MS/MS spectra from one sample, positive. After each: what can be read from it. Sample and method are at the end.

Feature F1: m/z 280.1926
{"ions": {"224.1304": [1000, "C12H18NO3+ (C4H8 lost)"], "280.1904": [619, "C16H26NO3+ precursor"], "225.1315": 242, "150.0939": 139, "195.0875": 128, "152.1074": [79, "C9H14NO+"], "93.0689": [75, "C7H9+"], "177.0700": 68, "167.0827": 60, "194.0855": 47}}
Assignment: Ion formula probably C16H26NO3+. Observed at 5.2 min.
Ranked candidates for C16H25NO3 [M+H]+: Axomadol, COc1cccc(C2(O)CC(O)CCC2CN(C)C)c1 (14%); other (86%)

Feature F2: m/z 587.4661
{"ions": {"587.4656": [1000, "C37H63O5+ precursor"], "133.1011": [387, "C10H13+"], "504.3605": 387, "119.0856": [355, "C9H11+"], "569.4567": [354, "C37H61O4+ (H2O lost)"], "157.1001": [353, "C12H13+"], "335.2552": [341, "C21H35O3+"], "309.2425": [317, "C19H33O3+"], "95.0848": [310, "C7H11+"], "107.0851": [307, "C8H11+"], "495.4210": [303, "C34H55O2+ (C3H8O3 lost)"], "105.0684": [292, "C8H9+"], "209.1330": [288, "C16H17+"], "352.2410": 263, "221.1484": 246, "121.0999": [240, "C9H13+"], "173.1356": 225, "145.1020": [211, "C11H13+"], "505.3599": 206, "261.2160": 205, "91.0520": 198, "159.1155": [187, "C12H15+"], "109.0988": 177, "147.1128": 175, "171.1140": 170, "336.2558": 166, "185.1317": [161, "C14H17+"], "135.1130": 154, "570.4531": 150, "235.1475": [148, "C18H19+"], "287.2011": [145, "C19H27O2+"], "149.1323": [144, "C11H17+"], "183.1156": [144, "C14H15+"], "131.0853": [143, "C10H11+"], "241.1858": 143, "239.1764": 141}}
Assignment: Ion formula probably C37H63O5+. Observed at 7.6 min.

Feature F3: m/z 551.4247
{"ions": {"459.3618": [1000, "C33H47O+ (C7H8 lost)"], "460.3650": 341, "551.4224": [285, "C40H55O+ precursor"], "205.1594": [236, "C14H21O+"], "119.0869": [171, "C9H11+"], "145.1006": [137, "C11H13+"], "133.1036": 133, "197.1326": [126, "C15H17+"], "121.1009": [120, "C9H13+"], "105.0697": [117, "C8H9+"], "269.1959": 113, "211.1484": [104, "C16H19+"], "183.1191": 99, "267.2099": [92, "C20H27+"], "271.2076": [89, "C19H27O+"], "367.3011": [85, "C26H39O+"], "107.0862": [81, "C8H11+"], "191.1472": 78, "135.0876": 78, "209.1328": [78, "C16H17+"], "171.1183": [76, "C13H15+"], "157.1000": [75, "C12H13+"], "353.2830": [74, "C25H37O+"], "173.1311": [72, "C13H17+"], "147.1159": [71, "C11H15+"], "199.1432": 69, "185.1356": 69, "283.2082": [68, "C20H27O+"], "235.1509": [66, "C18H19+"], "161.1321": [64, "C12H17+"], "175.1481": [63, "C13H19+"], "361.2557": [62, "C26H33O+"], "249.1649": [56, "C19H21+"], "95.0845": [56, "C7H11+"], "143.0860": [56, "C11H11+"], "348.2444": 53}}
Assignment: Ion formula probably C40H55O+. Observed at 8.0 min.

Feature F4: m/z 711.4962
{"ions": {"599.5007": 1000, "536.5037": 787, "600.5052": 546, "263.2360": [421, "C18H31O+"], "337.2723": [317, "C21H37O3+"], "338.2770": 272, "282.2833": 217, "169.0285": 203, "113.0015": [147, "CH6O4P+"], "95.0881": 120, "537.5044": 111, "601.5222": [111, "C39H69O4+"], "109.1034": 106, "121.1038": 84, "156.1039": 79, "171.1193": 77, "105.0718": [73, "C8H9+"], "264.2621": 73, "507.4456": [72, "C32H59O4+"], "133.0967": 70, "525.4763": 70, "245.2261": [66, "C18H29+"], "93.0675": 65, "254.2514": 57, "368.2180": 52, "519.4981": [50, "C38H63+"], "163.1540": 45}}
Assignment: Tentatively CCCCCC=CCC=CCCCCCCCC(=O)OCC(COP(=O)(O)OC)OC(=O)CCCCCCCC=CCC=CCCCCC or a related isomer (C40H71O8P, [M+H]+). Observed at 8.3 min.
Ranked candidates for C40H71O8P [M+H]+: CCCCCC=CCC=CCCCCCCCC(=O)OCC(COP(=O)(O)OC)OC(=O)CCCCCCCC=CCC=CCCCCC (50%); CCC=CCC=CCC=CCCCCCCCCCC(=O)OC(COC(=O)CCCCCCCC=CCCCCCC)COP(=O)(O)OC (8%); other (42%)

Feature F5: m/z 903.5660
{"ions": {"583.2548": [1000, "C33H35N4O6+"], "555.2596": 397, "551.2324": [386, "C32H31N4O5+"], "584.2598": 339, "625.2653": [322, "C35H37N4O7+"], "523.2361": [249, "C31H31N4O4+"], "597.2717": [159, "C34H37N4O6+"], "593.2436": [151, "C34H33N4O6+"], "626.2680": 136, "565.2453": [135, "C33H33N4O5+"], "537.2495": [129, "C32H33N4O4+"], "552.2346": 121, "623.2914": [115, "C36H39N4O6+"], "861.5560": [113, "C53H73N4O6+ (C2H2O lost)"], "524.2420": 109, "495.2375": 105, "556.2607": 103, "487.2141": 95, "582.2455": [87, "C35H36NO7+"], "566.2573": [82, "C35H36NO6+"], "581.2490": [81, "C36H37O7+"], "522.2513": [80, "C30H36NO7+"], "829.5276": [79, "C52H69N4O5+ (C3H6O2 lost)"], "598.2767": 77, "585.2649": 75, "594.2515": [73, "C36H36NO7+"], "624.2794": 72, "550.2385": [64, "C33H32N3O5+"], "507.2360": 64, "505.2305": [58, "C29H33N2O6+"], "521.2535": 56, "549.2407": 56, "589.2518": 56, "563.2539": 54, "553.2485": [52, "C32H33N4O5+"], "533.2247": 51}}
Assignment: Ion formula probably C55H75N4O7+. This spectrum alone may not be enough to confirm it. Observed at 9.6 min.

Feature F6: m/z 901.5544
{"ions": {"605.2395": [1000, "C35H33N4O6+"], "545.2172": [839, "C33H29N4O4+"], "606.2452": 428, "573.2089": 401, "546.2194": 306, "623.2438": [247, "C35H35N4O7+"], "563.2304": [161, "C33H31N4O5+"], "529.2228": 137, "517.2227": 132, "574.2159": [113, "C36H32NO6+"], "607.2412": 85, "564.2261": 81, "562.2180": [79, "C35H32NO6+"], "555.1907": [69, "C30H27N4O7+"], "622.2524": [69, "C36H36N3O7+"], "499.2110": 60, "624.2513": 60, "625.2562": 58, "589.2344": [53, "C36H33N2O6+"], "535.2325": [53, "C32H31N4O4+"], "595.2618": [50, "C34H35N4O6+"], "527.2092": 47, "856.5251": [47, "C54H70N3O6+ (CH3NO lost)"], "547.2149": 46, "500.2215": 43, "565.2515": [41, "C33H33N4O5+"], "575.2180": 40}}
Assignment: C55H73N4O7+; most likely C55H72N4O7 as [M+H]+. No structure assigned. Class: Tetrapyrroles and derivatives. Observed at 10.6 min.
Ranked candidates for C55H72N4O7 [M+H]+: C=Cc1c(C)c2cc3nc(c4c5[nH]c(cc6nc(cc1[nH]2)C(C=O)=C6CC)c(C)c5C(=O)C4(O)C(=O)OC)C(CCC(=O)OCC=C(C)CCCC(C)CCCC(C)CCCC(C)C)C3C (30%); other (70%)

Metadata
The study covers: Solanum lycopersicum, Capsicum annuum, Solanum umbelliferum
MS platform: micrOTOF-Q II
Preparation in this study: Tissue extracted in 2:2:1 ethyl acetate:methanol:water with bead beating, dried, resuspended in 9:1 methanol:water; Agilent 1290 UHPLC, C18 Kinetex column, Bruker QTOF ESI positive, DDA.
Material: leaf
Extract: ethyl acetate:methanol:water 2:2:1
Data set: 3D Nightshades MTQ
